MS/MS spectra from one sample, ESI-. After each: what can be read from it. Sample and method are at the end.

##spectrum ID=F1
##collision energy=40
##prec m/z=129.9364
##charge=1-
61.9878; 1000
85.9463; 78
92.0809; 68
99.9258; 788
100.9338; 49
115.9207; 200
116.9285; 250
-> Likely inorganic or metal-containing ion. Estimated probability 0.80. RT = 866 s

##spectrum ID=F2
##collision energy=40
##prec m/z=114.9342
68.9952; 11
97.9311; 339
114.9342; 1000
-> Likely inorganic or metal-containing ion. This scan alone may not settle the call. Estimated probability 0.78. RT = 867 s

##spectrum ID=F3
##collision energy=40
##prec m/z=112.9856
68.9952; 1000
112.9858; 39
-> Likely Trifluoroacetic acid, O=C(O)C(F)(F)F (C2HF3O2, [M-H]-). This scan alone may not settle the call. Estimated probability 0.77. RT = 868 s.
Fragment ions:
  m/z 112.9858 precursor
  m/z 68.9952 CF3-
Candidates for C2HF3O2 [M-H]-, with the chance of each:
  Trifluoroacetic acid, O=C(O)C(F)(F)F (0.77)
  something else (0.23)

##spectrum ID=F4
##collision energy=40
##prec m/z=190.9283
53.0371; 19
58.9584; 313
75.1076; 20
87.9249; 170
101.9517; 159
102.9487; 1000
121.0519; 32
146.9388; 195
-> Likely inorganic or metal-containing ion. Estimated probability 0.80. RT = 873 s

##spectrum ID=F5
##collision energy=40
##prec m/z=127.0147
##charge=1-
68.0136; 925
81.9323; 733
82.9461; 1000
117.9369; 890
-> Likely inorganic or metal-containing ion. Estimated probability 0.65. RT = 874 s

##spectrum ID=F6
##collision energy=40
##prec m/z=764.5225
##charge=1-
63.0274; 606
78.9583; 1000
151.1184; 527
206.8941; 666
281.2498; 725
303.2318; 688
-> Tentative composition C43H75NO8P-. RT = 875 s

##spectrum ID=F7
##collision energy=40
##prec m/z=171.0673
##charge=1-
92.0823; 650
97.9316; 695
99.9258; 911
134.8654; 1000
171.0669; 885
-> Likely inorganic or metal-containing ion. This scan alone may not settle the call. Estimated probability 0.78. RT = 876 s

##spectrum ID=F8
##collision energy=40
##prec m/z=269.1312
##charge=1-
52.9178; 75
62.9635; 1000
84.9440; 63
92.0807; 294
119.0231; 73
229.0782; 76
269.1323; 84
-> Tentative composition C14H22O3P-. Estimated probability 0.51. RT = 877 s

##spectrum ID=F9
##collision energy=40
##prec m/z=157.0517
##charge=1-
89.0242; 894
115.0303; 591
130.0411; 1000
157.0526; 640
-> Tentative composition C8H5N4-. This scan alone may not settle the call. Estimated probability 0.70. RT = 879 s.
Fragment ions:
  m/z 157.0526 precursor
  m/z 130.0411 C7H4N3-
Candidates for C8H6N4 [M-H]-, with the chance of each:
  [3-(cyanoamino)phenyl]cyanamide, N#CNc1cccc(NC#N)c1 (0.06)
  [2-(cyanoamino)phenyl]cyanamide, N#CNc1ccccc1NC#N (0.04)
  something else (0.90)

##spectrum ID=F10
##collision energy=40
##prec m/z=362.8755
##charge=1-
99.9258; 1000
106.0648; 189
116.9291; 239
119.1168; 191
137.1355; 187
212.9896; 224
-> Likely inorganic or metal-containing ion. This scan alone may not settle the call. Estimated probability 0.78. RT = 882 s

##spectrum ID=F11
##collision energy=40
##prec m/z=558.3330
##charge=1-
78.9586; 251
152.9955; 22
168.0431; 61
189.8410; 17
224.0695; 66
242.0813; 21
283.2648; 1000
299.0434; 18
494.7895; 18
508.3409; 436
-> Tentatively the lipid LPC 18:0 (C26H54NO7P, [M+Cl]-). Estimated probability 0.58. RT = 883 s.
Fragment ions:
  m/z 283.2648 C18H35O2-

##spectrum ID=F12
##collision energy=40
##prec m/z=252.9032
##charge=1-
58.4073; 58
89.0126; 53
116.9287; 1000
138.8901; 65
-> Likely inorganic or metal-containing ion. This scan alone may not settle the call. Estimated probability 0.78. RT = 885 s

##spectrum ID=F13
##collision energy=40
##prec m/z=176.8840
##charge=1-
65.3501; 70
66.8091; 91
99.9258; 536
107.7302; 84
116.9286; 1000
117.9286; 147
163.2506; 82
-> Likely inorganic or metal-containing ion. Estimated probability 0.80. RT = 887 s

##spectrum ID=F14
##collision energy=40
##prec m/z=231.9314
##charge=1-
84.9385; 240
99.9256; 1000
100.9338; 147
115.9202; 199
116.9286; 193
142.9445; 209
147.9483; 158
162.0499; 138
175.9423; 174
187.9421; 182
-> Likely inorganic or metal-containing ion. Estimated probability 0.80. RT = 889 s

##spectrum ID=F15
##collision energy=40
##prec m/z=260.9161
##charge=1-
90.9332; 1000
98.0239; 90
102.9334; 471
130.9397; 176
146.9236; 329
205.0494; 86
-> Likely inorganic or metal-containing ion. Estimated probability 0.80. RT = 889 s

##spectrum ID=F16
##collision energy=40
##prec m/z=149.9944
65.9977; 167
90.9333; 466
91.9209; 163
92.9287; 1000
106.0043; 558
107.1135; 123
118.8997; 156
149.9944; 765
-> Likely inorganic or metal-containing ion. This scan alone may not settle the call. Estimated probability 0.78. RT = 890 s

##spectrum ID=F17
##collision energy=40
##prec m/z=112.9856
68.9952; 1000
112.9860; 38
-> Likely Trifluoroacetic acid, O=C(O)C(F)(F)F (C2HF3O2, [M-H]-). Likely class: Carboxylic acids and derivatives. This scan alone may not settle the call. Estimated probability 0.77. RT = 890 s.
Fragment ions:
  m/z 112.9860 precursor
  m/z 68.9952 CF3-
Candidates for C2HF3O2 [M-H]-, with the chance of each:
  Trifluoroacetic acid, O=C(O)C(F)(F)F (0.77)
  something else (0.23)

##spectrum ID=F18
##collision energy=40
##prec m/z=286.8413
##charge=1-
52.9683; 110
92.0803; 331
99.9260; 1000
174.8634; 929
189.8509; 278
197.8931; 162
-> Likely inorganic or metal-containing ion. Estimated probability 0.80. RT = 890 s

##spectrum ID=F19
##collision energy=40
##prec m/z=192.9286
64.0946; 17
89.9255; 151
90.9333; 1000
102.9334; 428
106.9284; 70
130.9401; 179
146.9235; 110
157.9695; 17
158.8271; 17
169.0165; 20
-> Likely inorganic or metal-containing ion. Estimated probability 0.80. RT = 891 s

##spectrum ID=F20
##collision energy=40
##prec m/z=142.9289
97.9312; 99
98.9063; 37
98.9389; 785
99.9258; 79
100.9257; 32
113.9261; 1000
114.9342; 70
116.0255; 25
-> Likely inorganic or metal-containing ion. Estimated probability 0.80. RT = 891 s

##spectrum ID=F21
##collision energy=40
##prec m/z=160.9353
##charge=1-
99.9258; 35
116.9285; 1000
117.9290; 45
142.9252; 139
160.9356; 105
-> Likely inorganic or metal-containing ion. Estimated probability 0.80. RT = 892 s

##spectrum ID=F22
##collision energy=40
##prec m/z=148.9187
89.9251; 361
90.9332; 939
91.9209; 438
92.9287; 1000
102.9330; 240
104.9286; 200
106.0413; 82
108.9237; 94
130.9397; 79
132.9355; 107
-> Likely inorganic or metal-containing ion. Estimated probability 0.80. RT = 895 s

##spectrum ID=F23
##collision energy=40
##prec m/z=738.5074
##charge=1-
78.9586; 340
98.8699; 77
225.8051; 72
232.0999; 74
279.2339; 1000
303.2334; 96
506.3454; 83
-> C41H73NO8P-; most likely C41H74NO8P as [M-H]-. No structure assigned. Estimated probability 0.74. RT = 895 s.
Fragment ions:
  m/z 303.2334 C20H31O2-
  m/z 279.2339 C18H31O2-
  m/z 78.9586 O3P-

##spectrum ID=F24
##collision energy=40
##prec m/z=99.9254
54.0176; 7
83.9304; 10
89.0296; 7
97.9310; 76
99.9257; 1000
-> Likely inorganic or metal-containing ion. Estimated probability 0.65. RT = 896 s

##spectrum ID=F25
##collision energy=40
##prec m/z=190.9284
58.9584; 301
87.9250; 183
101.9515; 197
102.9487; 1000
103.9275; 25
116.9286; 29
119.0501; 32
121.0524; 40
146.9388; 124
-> Likely inorganic or metal-containing ion. Estimated probability 0.80. RT = 896 s

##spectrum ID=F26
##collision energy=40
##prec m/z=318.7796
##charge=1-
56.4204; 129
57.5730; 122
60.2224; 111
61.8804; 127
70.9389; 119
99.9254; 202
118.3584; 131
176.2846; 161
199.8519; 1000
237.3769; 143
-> Likely inorganic or metal-containing ion. This scan alone may not settle the call. Estimated probability 0.78. RT = 897 s

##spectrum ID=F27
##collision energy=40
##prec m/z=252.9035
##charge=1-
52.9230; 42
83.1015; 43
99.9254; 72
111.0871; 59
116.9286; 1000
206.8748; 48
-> Likely inorganic or metal-containing ion. Estimated probability 0.65. RT = 898 s

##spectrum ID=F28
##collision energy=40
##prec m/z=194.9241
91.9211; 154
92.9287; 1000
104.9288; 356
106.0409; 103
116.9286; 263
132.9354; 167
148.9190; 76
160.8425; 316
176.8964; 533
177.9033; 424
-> Likely inorganic or metal-containing ion. Estimated probability 0.80. RT = 899 s

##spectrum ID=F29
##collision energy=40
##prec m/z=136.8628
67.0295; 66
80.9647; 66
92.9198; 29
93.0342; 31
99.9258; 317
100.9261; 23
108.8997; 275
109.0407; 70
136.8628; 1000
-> Likely inorganic or metal-containing ion. Estimated probability 0.80. The spectrum may be mixed. RT = 899 s

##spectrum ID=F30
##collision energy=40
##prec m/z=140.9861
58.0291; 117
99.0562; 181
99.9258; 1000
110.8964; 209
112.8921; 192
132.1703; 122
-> Likely inorganic or metal-containing ion. Estimated probability 0.80. RT = 899 s

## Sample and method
Species: Canis lupus familiaris
Mass spectrometer: Thermo Q Exactive Orbitrap
Preparation in this study: Serum (100 µL) precipitated with 8:1:1 acetonitrile:methanol:acetone, dried, reconstituted in 0.1% formic acid; reversed-phase C18-PFP UHPLC, Q Exactive Orbitrap, positive and negative ESI separate injections.
Material: serum
This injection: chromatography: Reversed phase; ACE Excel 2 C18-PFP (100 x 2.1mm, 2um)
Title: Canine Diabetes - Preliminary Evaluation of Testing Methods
